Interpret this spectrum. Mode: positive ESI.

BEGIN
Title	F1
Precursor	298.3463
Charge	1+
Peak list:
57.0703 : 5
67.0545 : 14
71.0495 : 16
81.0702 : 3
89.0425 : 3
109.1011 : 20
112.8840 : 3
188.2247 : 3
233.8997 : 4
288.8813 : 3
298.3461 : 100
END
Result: The ion is C20H44N+. This scan alone may not settle the call. Observed at 6.6 min.

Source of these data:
Organism: Mus musculus
Mass spectrometer: Q Exactive
Preparation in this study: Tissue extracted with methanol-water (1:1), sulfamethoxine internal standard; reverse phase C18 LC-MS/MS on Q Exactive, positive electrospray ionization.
Sample: method: C18 reverse phase, positive ESI, Q Exactive; material: vagina; sex: female; extract: methanol-water (1:1)
Dataset: ABX 3D Mouse Plates 17-21
Keywords: Antibiotics, mouse models
Accession: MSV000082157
